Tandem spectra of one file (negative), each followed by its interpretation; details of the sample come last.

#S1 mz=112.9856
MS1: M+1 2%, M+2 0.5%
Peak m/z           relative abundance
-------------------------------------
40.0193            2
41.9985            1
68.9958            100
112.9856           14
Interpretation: Likely Trifluoroacetic acid, O=C(O)C(F)(F)F (C2HF3O2, [M-H]-). Class: Carboxylic acids and derivatives. RT 5.5 min. Energy setting: 77.
Peaks: 112.9856 C2F3O2- precursor; 68.9958 CF3- loss of CO2
Ranked candidates for C2HF3O2 [M-H]-: Trifluoroacetic acid, O=C(O)C(F)(F)F: 0.82; other: 0.18

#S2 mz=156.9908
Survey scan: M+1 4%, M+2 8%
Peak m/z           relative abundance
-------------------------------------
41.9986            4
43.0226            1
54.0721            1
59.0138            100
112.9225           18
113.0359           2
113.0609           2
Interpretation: Neutral losses: H3PO4 to 59.0138. Low-mass fragments fit 59.0138 C2H3O2-. No formula scored well. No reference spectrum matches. RT 5.6 min. Energy setting: 77.

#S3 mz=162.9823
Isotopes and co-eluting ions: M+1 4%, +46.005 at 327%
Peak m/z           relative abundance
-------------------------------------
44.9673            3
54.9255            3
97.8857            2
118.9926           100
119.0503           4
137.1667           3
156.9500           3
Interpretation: Likely PFPrA, O=C(O)C(F)(F)C(F)(F)F (C3HF5O2, [M-H]-). A better scan would help confirm this. RT 5.6 min. Energy setting: 77.
Peaks: 118.9926 C2F5- loss of CO2
Ranked candidates for C3HF5O2 [M-H]-: PFPrA, O=C(O)C(F)(F)C(F)(F)F: 0.81; other: 0.19

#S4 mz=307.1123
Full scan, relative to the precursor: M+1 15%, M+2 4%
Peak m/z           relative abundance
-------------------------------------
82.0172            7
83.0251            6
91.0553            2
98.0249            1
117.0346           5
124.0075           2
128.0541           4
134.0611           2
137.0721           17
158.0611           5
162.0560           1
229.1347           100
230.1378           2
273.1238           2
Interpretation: Likely benzylpenilloic acid, CC1(C)SC(CNC(=O)Cc2ccccc2)NC1C(=O)O (C15H20N2O3S, [M-H]-). Class: Carboxylic acids and derivatives. RT 5.6 min. Energy setting: 77.
Peaks: 229.1347 C14H17N2O- loss of CH2O2S; 158.0611 C10H8NO-; 137.0721 C7H9N2O-; 117.0346 C8H5O- from *C(=O)Cc1ccccc1; 83.0251 C3H3N2O-
Ranked candidates for C15H20N2O3S [M-H]-: benzylpenilloic acid, CC1(C)SC(CNC(=O)Cc2ccccc2)NC1C(=O)O: 0.73; other: 0.27

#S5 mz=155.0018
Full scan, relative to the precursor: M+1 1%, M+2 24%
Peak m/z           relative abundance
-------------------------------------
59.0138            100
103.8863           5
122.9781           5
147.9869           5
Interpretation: Ion formula probably C3H7O5S-. A better scan would help confirm this. RT 5.6 min. Energy setting: 77.
Peaks: 59.0138 C2H3O2- loss of CH4O3S

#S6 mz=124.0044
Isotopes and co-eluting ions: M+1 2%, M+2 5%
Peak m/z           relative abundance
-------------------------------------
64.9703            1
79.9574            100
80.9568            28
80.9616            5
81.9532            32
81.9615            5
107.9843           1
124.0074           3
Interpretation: Likely inorganic or metal-containing ion. RT 5.6 min. Energy setting: 77.

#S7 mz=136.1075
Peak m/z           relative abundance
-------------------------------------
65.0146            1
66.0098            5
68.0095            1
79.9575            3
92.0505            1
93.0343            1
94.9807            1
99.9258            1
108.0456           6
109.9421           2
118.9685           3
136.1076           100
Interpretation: No formula scored well. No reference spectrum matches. RT 5.6 min. Energy setting: 77.

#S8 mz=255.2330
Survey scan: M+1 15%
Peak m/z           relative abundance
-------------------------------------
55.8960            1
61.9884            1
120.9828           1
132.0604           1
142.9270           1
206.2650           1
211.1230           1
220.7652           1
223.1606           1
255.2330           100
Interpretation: Ion formula probably C16H31O2-. RT 5.6 min. Energy setting: 77.

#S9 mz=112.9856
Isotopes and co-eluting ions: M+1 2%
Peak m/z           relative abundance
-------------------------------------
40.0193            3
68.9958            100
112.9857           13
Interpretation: Likely Trifluoroacetic acid, O=C(O)C(F)(F)F (C2HF3O2, [M-H]-). Class: Carboxylic acids and derivatives. RT 5.6 min. Energy setting: 77.
Peaks: 112.9857 C2F3O2- precursor; 68.9958 CF3- loss of CO2
Ranked candidates for C2HF3O2 [M-H]-: Trifluoroacetic acid, O=C(O)C(F)(F)F: 0.77; other: 0.23

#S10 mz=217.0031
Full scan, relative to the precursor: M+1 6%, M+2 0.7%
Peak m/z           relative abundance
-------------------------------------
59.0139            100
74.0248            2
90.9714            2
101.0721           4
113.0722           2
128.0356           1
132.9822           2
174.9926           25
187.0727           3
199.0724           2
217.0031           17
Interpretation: Neutral losses: C2H2O to 174.9926. Low-mass fragments fit 59.0139 C2H3O2-. Tentative formulas, best first: C4H11O6P2- 0.11. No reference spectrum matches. RT 5.6 min. Energy setting: 77.

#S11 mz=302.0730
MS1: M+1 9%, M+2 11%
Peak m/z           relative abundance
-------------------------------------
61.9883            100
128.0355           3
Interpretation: Ion formula probably C8H16NO11-. Another ion of the same compound would help confirm this. RT 5.7 min. Energy setting: 77.

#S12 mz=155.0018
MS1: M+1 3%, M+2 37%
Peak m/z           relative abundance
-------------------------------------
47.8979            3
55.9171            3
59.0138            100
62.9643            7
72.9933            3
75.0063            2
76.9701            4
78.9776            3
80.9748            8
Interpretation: Likely inorganic or metal-containing ion. A better scan would help confirm this. RT 5.7 min. Energy setting: 77.

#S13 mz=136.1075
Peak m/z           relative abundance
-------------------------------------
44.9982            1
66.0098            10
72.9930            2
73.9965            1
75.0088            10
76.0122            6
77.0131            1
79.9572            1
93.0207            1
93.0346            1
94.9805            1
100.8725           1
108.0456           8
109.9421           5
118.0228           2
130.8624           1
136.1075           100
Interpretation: No formula scored well. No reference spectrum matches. RT 5.7 min. Energy setting: 77.

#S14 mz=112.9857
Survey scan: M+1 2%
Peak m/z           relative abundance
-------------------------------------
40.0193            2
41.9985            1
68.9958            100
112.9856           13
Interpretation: Likely Trifluoroacetic acid, O=C(O)C(F)(F)F (C2HF3O2, [M-H]-). Class: Carboxylic acids and derivatives. RT 5.7 min. Energy setting: 77.
Peaks: 112.9856 C2F3O2- precursor; 68.9958 CF3- loss of CO2
Ranked candidates for C2HF3O2 [M-H]-: Trifluoroacetic acid, O=C(O)C(F)(F)F: 0.82; other: 0.18

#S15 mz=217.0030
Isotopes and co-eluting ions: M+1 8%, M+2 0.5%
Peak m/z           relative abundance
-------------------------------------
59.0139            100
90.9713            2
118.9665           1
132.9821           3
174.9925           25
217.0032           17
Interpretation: Neutral losses: C2H2O to 174.9925. Low-mass fragments fit 59.0139 C2H3O2-. No formula scored well. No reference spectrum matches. RT 5.7 min. Energy setting: 77.

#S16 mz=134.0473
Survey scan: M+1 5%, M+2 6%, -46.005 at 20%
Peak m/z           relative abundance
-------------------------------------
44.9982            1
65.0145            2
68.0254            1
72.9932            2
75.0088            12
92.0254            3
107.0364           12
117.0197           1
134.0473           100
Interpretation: Composition C5H4N5-; not identified further. RT 5.7 min. Energy setting: 77.
Peaks: 134.0473 C5H4N5- precursor; 107.0364 C4H3N4- loss of HCN; 92.0254 C4H2N3- loss of CH2N2; 65.0145 C3HN2- loss of C2H3N3

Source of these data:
Sample origin: Mus musculus
Mass spectrometer: Thermo orbitrap exploris 240
Study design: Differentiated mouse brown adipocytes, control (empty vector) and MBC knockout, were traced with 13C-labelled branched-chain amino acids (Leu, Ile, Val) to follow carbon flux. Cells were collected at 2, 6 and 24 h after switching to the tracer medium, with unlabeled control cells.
Time: 24 h
Material: differentiated brown adipocytes
Genotype: control (empty vector)
Treatment: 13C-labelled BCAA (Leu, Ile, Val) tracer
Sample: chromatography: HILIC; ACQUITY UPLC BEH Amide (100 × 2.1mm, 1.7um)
Project: 13C BCAA tracing in differentiated brown adipocyte
